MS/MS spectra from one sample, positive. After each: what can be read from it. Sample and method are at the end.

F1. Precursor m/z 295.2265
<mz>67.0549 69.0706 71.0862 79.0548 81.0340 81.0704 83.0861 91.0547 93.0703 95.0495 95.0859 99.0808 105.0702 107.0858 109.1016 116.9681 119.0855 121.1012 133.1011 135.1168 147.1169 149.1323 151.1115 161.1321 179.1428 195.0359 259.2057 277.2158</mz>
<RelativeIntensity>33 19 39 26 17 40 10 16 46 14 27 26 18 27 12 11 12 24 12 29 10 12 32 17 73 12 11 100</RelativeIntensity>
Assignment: Ion formula C18H31O3+; adduct and structure open. tR 17.2 min.
Fragment ions: m/z 67.0549 C5H7+; m/z 69.0706 C5H9+; m/z 71.0862 C5H11+; m/z 79.0548 C6H7+; m/z 81.0340 C5H5O+; m/z 81.0704 C6H9+; m/z 83.0861 C6H11+; m/z 91.0547 C7H7+; m/z 93.0703 C7H9+; m/z 95.0495 C6H7O+; m/z 95.0859 C7H11+; m/z 99.0808 C6H11O+; m/z 105.0702 C8H9+; m/z 107.0858 C8H11+; m/z 109.1016 C8H13+; m/z 119.0855 C9H11+; m/z 121.1012 C9H13+; m/z 133.1011 C10H13+; m/z 135.1168 C10H15+; m/z 147.1169 C11H15+; m/z 149.1323 C11H17+; m/z 151.1115 C10H15O+; m/z 161.1321 C12H17+; m/z 179.1428 C12H19O+; m/z 259.2057 C18H27O+ (loss of 2 H2O)

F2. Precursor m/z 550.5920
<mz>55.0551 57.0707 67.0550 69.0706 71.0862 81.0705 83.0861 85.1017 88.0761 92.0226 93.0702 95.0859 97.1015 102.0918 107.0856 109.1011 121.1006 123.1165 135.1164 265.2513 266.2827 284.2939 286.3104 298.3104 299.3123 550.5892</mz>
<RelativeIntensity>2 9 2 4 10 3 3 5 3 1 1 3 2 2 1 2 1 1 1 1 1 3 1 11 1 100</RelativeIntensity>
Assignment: Small ions: 109.1011 C8H13+, 107.0856 C8H11+, 102.0918 C5H12NO+, 97.1015 C7H13+, 95.0859 C7H11+, 88.0761 C4H10NO+, 85.1017 C6H13+, 83.0861 C6H11+, 81.0705 C6H9+, 71.0862 C5H11+, 69.0706 C5H9+. tR 17.2 min.

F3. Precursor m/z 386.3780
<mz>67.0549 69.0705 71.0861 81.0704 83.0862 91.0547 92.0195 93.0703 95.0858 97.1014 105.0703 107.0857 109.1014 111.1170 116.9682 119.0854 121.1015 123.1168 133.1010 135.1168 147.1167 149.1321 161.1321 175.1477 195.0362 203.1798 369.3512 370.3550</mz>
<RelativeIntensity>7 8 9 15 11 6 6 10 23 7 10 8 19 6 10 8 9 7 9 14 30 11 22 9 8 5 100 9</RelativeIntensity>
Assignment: Ion formula C27H48N+; adduct and structure open. tR 17.2 min.
Fragment ions: m/z 67.0549 C5H7+; m/z 69.0705 C5H9+; m/z 71.0861 C5H11+; m/z 81.0704 C6H9+; m/z 83.0862 C6H11+; m/z 91.0547 C7H7+; m/z 93.0703 C7H9+; m/z 95.0858 C7H11+; m/z 97.1014 C7H13+; m/z 105.0703 C8H9+; m/z 107.0857 C8H11+; m/z 109.1014 C8H13+; m/z 111.1170 C8H15+; m/z 119.0854 C9H11+; m/z 121.1015 C9H13+; m/z 123.1168 C9H15+; m/z 133.1010 C10H13+; m/z 135.1168 C10H15+; m/z 147.1167 C11H15+; m/z 149.1321 C11H17+; m/z 161.1321 C12H17+; m/z 175.1477 C13H19+; m/z 203.1798 C15H23+

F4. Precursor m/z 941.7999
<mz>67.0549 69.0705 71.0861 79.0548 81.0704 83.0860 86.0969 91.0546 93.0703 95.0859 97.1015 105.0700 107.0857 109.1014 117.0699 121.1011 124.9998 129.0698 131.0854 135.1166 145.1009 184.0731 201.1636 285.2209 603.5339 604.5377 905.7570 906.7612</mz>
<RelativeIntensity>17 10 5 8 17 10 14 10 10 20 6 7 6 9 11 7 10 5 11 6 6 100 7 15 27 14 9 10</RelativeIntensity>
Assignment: Tentative composition C55H110N2O7P+. This scan alone may not settle the call. tR 17.2 min.
Fragment ions: m/z 67.0549 C5H7+; m/z 69.0705 C5H9+; m/z 71.0861 C5H11+; m/z 79.0548 C6H7+; m/z 81.0704 C6H9+; m/z 83.0860 C6H11+; m/z 86.0969 C5H12N+; m/z 91.0546 C7H7+; m/z 93.0703 C7H9+; m/z 95.0859 C7H11+; m/z 97.1015 C7H13+; m/z 105.0700 C8H9+; m/z 107.0857 C8H11+; m/z 109.1014 C8H13+; m/z 117.0699 C9H9+; m/z 121.1011 C9H13+; m/z 124.9998 C2H6O4P+; m/z 129.0698 C10H9+; m/z 131.0854 C10H11+; m/z 135.1166 C10H15+; m/z 145.1009 C11H13+; m/z 184.0731 C5H15NO4P+; m/z 201.1636 C15H21+

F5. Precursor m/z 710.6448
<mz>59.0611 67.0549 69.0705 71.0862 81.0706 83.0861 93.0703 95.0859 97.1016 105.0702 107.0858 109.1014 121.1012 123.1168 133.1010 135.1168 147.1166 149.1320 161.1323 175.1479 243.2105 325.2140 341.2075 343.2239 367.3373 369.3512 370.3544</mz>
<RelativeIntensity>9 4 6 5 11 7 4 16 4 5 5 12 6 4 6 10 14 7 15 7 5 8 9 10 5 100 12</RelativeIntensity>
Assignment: Tentative composition C47H84NO3+. tR 17.2 min.

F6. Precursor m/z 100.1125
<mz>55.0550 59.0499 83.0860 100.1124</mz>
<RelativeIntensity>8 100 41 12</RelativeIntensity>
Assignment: Ion formula C6H14N+; adduct and structure open. Much of the strong signal is not assigned to this ion. tR 17.2 min.

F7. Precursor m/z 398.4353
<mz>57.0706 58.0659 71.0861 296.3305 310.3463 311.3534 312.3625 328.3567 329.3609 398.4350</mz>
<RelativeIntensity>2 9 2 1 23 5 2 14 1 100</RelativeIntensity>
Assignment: Ion formula C26H56NO+; adduct and structure open. tR 17.2 min.

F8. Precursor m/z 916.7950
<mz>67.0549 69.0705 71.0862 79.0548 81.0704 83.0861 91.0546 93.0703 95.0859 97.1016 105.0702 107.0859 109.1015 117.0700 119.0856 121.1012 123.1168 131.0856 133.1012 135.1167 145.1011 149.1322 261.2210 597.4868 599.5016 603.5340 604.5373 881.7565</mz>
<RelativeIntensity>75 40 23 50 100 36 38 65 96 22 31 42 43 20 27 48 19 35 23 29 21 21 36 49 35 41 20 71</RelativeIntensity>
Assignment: Tentative composition C57H106NO7+. tR 17.2 min.
Fragment ions: m/z 67.0549 C5H7+; m/z 69.0705 C5H9+; m/z 71.0862 C5H11+; m/z 79.0548 C6H7+; m/z 81.0704 C6H9+; m/z 83.0861 C6H11+; m/z 91.0546 C7H7+; m/z 93.0703 C7H9+; m/z 95.0859 C7H11+; m/z 97.1016 C7H13+; m/z 105.0702 C8H9+; m/z 107.0859 C8H11+; m/z 109.1015 C8H13+; m/z 117.0700 C9H9+; m/z 119.0856 C9H11+; m/z 121.1012 C9H13+; m/z 123.1168 C9H15+; m/z 131.0856 C10H11+; m/z 133.1012 C10H13+; m/z 135.1167 C10H15+; m/z 145.1011 C11H13+; m/z 149.1322 C11H17+

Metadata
Species: Homo sapiens
MS platform: Q-Exactive MS
Study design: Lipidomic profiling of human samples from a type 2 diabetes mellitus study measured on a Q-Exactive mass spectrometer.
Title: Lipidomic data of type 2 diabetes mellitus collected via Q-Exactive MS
